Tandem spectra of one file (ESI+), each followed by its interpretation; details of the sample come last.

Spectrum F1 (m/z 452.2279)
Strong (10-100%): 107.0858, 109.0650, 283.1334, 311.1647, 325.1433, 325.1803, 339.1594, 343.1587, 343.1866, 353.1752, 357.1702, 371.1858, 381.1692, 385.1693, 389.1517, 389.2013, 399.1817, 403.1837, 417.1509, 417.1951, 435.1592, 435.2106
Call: Ion formula C23H34NO8+; adduct and structure open. This scan alone may not settle the call. Elutes at 6.8 min.

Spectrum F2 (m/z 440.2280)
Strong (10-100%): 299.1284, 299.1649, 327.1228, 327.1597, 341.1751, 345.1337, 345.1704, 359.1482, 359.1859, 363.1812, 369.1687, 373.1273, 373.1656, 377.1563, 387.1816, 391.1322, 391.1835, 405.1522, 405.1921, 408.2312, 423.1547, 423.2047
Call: Likely formula C22H30O8 ([M+NH4]+, ion C22H34NO8+). Elutes at 6.8 min.

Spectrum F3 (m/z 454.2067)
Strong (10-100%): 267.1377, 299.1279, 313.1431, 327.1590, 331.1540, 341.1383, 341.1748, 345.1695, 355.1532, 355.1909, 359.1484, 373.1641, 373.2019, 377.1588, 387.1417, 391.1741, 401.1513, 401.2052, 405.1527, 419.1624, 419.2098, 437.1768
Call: Ion formula C22H32NO9+; adduct and structure open. This scan alone may not settle the call. Elutes at 6.8 min.

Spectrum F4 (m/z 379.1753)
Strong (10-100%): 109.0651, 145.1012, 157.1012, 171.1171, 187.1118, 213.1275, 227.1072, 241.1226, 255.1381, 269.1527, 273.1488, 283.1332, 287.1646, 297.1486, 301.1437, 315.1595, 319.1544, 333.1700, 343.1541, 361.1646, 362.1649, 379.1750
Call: Likely formula C20H26O7 ([M+H]+, ion C20H27O7+). Confidence 0.90. Elutes at 6.8 min.
Peak formulas, by exact mass: 109.0651 C7H9O+; 145.1012 C11H13+; 157.1012 C12H13+; 171.1171 C13H15+; 187.1118 C13H15O+ (C7H12O6 lost); 213.1275 C15H17O+ (C5H10O6 lost); 227.1072 C15H15O2+ (C5H12O5 lost); 241.1226 C16H17O2+ (C4H10O5 lost); 255.1381 C17H19O2+ (C3H8O5 lost); 273.1488 C17H21O3+ (C3H6O4 lost); 283.1332 C18H19O3+ (C2H8O4 lost); 287.1646 C18H23O3+ (C2H4O4 lost); 297.1486 C19H21O3+ (CH6O4 lost); 301.1437 C18H21O4+ (C2H6O3 lost); 315.1595 C19H23O4+ (CH2O2 + H2O lost); 319.1544 C18H23O5+ (C2H4O2 lost); 333.1700 C19H25O5+ (CH2O2 lost); 343.1541 C20H23O5+ (2 H2O lost); 379.1750 C20H27O7+ (precursor)

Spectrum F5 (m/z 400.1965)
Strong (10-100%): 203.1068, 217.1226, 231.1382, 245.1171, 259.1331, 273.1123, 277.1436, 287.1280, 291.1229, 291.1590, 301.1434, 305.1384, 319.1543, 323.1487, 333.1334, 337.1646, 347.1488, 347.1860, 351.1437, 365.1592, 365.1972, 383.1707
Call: Likely formula C19H26O8 ([M+NH4]+, ion C19H30NO8+). Confidence 0.96. Elutes at 6.9 min.
Peak formulas, by exact mass: 203.1068 C13H15O2+ (C6H15NO6 lost); 217.1226 C14H17O2+ (C5H13NO6 lost); 231.1382 C15H19O2+ (C4H11NO6 lost); 259.1331 C16H19O3+ (C3H11NO5 lost); 273.1123 C16H17O4+ (C3H13NO4 lost); 277.1436 C16H21O4+ (C3H9NO4 lost); 287.1280 C17H19O4+ (C2H11NO4 lost); 291.1229 C16H19O5+ (C3H11NO3 lost); 305.1384 C17H21O5+ (C2H9NO3 lost); 319.1543 C18H23O5+ (CH7NO3 lost); 333.1334 C18H21O6+ (CH9NO2 lost); 383.1707 C19H27O8+ (NH3 lost)

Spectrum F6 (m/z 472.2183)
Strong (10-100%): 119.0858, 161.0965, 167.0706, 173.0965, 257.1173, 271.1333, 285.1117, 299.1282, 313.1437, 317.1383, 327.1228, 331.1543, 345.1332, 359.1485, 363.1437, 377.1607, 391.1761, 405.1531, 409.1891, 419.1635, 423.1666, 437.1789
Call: Likely formula C22H30O10 ([M+NH4]+, ion C22H34NO10+). Confidence 0.96. Elutes at 6.9 min.
Peak formulas, by exact mass: 119.0858 C9H11+; 161.0965 C11H13O+; 167.0706 C9H11O3+; 173.0965 C12H13O+; 257.1173 C16H17O3+; 313.1437 C19H21O4+ (C3H13NO6 lost); 327.1228 C19H19O5+ (C3H15NO5 lost); 331.1543 C19H23O5+ (C3H11NO5 lost); 377.1607 C20H25O7+ (C2H9NO3 lost); 391.1761 C21H27O7+ (CH7NO3 lost); 423.1666 C21H27O9+ (CH7NO lost)

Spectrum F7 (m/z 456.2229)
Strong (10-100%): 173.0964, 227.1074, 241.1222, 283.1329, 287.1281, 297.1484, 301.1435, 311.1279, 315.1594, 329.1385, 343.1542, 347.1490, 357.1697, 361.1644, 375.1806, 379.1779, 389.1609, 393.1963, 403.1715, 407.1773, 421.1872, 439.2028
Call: Likely formula C22H30O9 ([M+NH4]+, ion C22H34NO9+). Elutes at 6.9 min.

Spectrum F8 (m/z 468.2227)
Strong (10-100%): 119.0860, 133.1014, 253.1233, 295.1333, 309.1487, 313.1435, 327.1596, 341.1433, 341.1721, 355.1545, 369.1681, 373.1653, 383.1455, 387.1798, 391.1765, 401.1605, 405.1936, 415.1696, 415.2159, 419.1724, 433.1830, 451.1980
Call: Likely formula C23H30O9 ([M+NH4]+, ion C23H34NO9+). Confidence 0.93. Elutes at 6.9 min.
Peak formulas, by exact mass: 119.0860 C9H11+; 133.1014 C10H13+; 253.1233 C17H17O2+; 309.1487 C20H21O3+ (C3H13NO6 lost); 327.1596 C20H23O4+ (C3H11NO5 lost); 355.1545 C21H23O5+ (C2H11NO4 lost); 373.1653 C21H25O6+ (C2H9NO3 lost); 391.1765 C21H27O7+ (C2H7NO2 lost); 401.1605 C22H25O7+ (CH9NO2 lost); 419.1724 C22H27O8+ (CH7NO lost); 451.1980 C23H31O9+ (NH3 lost)

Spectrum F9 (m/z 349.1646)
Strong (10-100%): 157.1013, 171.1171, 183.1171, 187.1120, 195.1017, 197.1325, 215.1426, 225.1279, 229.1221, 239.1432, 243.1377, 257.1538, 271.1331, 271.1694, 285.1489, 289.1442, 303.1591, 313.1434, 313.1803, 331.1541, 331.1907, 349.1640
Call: Likely formula C19H24O6 ([M+H]+, ion C19H25O6+). Confidence 0.87. Elutes at 6.9 min.
Peak formulas, by exact mass: 157.1013 C12H13+ (C7H12O6 lost); 171.1171 C13H15+ (C6H10O6 lost); 183.1171 C14H15+ (C5H10O6 lost); 187.1120 C13H15O+ (C6H10O5 lost); 195.1017 C11H15O3+ (C8H10O3 lost); 197.1325 C15H17+ (C4H8O6 lost); 225.1279 C16H17O+ (C3H8O5 lost); 239.1432 C17H19O+ (C2H6O5 lost); 257.1538 C17H21O2+ (C2H4O4 lost); 271.1331 C17H19O3+ (C2H6O3 lost); 271.1694 C18H23O2+ (CH2O4 lost); 285.1489 C18H21O3+ (CH2O2 + H2O lost); 289.1442 C17H21O4+ (C2H4O2 lost); 349.1640 C19H25O6+ (precursor)

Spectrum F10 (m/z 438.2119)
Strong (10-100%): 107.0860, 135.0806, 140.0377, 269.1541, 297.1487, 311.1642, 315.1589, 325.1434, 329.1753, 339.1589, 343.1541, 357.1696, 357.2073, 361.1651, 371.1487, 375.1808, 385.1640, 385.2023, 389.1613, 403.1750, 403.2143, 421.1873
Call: Likely formula C22H28O8 ([M+NH4]+, ion C22H32NO8+). Elutes at 6.9 min.

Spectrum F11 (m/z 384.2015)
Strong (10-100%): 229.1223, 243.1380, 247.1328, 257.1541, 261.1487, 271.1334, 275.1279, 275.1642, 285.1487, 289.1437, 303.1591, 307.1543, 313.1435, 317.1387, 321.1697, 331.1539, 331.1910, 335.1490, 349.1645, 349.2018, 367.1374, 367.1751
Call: Likely formula C19H26O7 ([M+NH4]+, ion C19H30NO7+). Confidence 0.97. Elutes at 7.0 min.
Peak formulas, by exact mass: 243.1380 C16H19O2+ (C3H11NO5 lost); 247.1328 C15H19O3+ (C4H11NO4 lost); 257.1541 C17H21O2+ (C2H9NO5 lost); 261.1487 C16H21O3+ (C3H9NO4 lost); 271.1334 C17H19O3+ (C2H11NO4 lost); 275.1279 C16H19O4+ (C3H11NO3 lost); 275.1642 C17H23O3+ (C2H7NO4 lost); 285.1487 C18H21O3+ (CH9NO4 lost); 289.1437 C17H21O4+ (C2H9NO3 lost); 307.1543 C17H23O5+ (C2H7NO2 lost); 313.1435 C19H21O4+ (H9NO3 lost); 317.1387 C18H21O5+ (CH9NO2 lost)

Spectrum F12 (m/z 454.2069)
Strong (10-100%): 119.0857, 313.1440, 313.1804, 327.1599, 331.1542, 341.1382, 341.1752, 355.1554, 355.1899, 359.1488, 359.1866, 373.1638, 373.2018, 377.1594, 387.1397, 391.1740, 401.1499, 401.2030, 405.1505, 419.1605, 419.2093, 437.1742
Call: Ion formula C22H32NO9+; adduct and structure open. This scan alone may not settle the call. Elutes at 7.0 min.

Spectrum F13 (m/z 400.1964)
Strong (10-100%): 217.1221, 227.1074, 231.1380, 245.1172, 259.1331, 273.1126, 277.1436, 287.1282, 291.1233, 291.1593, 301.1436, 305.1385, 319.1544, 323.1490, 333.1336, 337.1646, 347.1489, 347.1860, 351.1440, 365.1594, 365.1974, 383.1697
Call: Likely formula C19H26O8 ([M+NH4]+, ion C19H30NO8+). Confidence 0.99. Elutes at 7.0 min.
Peak formulas, by exact mass: 217.1221 C14H17O2+ (C5H13NO6 lost); 231.1380 C15H19O2+ (C4H11NO6 lost); 259.1331 C16H19O3+ (C3H11NO5 lost); 273.1126 C16H17O4+ (C3H13NO4 lost); 277.1436 C16H21O4+ (C3H9NO4 lost); 287.1282 C17H19O4+ (C2H11NO4 lost); 291.1233 C16H19O5+ (C3H11NO3 lost); 291.1593 C17H23O4+ (C2H7NO4 lost); 301.1436 C18H21O4+ (CH9NO4 lost); 305.1385 C17H21O5+ (C2H9NO3 lost); 319.1544 C18H23O5+ (CH7NO3 lost); 323.1490 C17H23O6+ (C2H7NO2 lost); 333.1336 C18H21O6+ (CH9NO2 lost); 351.1440 C18H23O7+ (CH7NO lost)

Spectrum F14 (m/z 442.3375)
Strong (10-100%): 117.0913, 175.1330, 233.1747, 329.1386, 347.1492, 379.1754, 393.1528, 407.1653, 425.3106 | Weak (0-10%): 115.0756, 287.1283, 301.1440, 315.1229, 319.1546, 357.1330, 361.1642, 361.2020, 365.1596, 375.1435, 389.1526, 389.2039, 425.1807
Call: Likely PPG (7), CC(O)COC(C)COC(C)COC(C)COC(C)COC(C)COC(C)CO or a close isomer (C21H44O8, [M+NH4]+). Class: Organooxygen compounds. Confidence 0.77. Elutes at 7.0 min.
Peak formulas, by exact mass: 115.0756 C6H11O2+; 117.0913 C6H13O2+; 175.1330 C9H19O3+; 233.1747 C12H25O4+
Structure candidates for C21H44O8 [M+NH4]+, most likely first: 0.16 PPG (7), CC(O)COC(C)COC(C)COC(C)COC(C)COC(C)COC(C)CO; 0.84 not listed

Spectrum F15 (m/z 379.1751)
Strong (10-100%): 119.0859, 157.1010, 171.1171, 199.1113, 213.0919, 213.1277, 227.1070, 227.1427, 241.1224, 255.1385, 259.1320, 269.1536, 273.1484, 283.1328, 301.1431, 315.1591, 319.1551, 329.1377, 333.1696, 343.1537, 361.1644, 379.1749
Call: Likely formula C20H26O7 ([M+H]+, ion C20H27O7+). Confidence 0.90. Elutes at 7.0 min.
Peak formulas, by exact mass: 119.0859 C9H11+; 157.1010 C12H13+; 171.1171 C13H15+; 213.0919 C14H13O2+ (C6H14O5 lost); 213.1277 C15H17O+ (C5H10O6 lost); 227.1070 C15H15O2+ (C5H12O5 lost); 241.1224 C16H17O2+ (C4H10O5 lost); 255.1385 C17H19O2+ (C3H8O5 lost); 269.1536 C18H21O2+ (C2H6O5 lost); 319.1551 C18H23O5+ (C2H4O2 lost); 379.1749 C20H27O7+ (precursor)

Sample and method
Source given for the study: environmental samples
Mass spectrometer: Q Exactive
Preparation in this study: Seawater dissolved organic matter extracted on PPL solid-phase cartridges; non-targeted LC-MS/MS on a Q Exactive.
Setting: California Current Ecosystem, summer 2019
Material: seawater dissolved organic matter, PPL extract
Extract: PPL solid-phase extraction
Dataset: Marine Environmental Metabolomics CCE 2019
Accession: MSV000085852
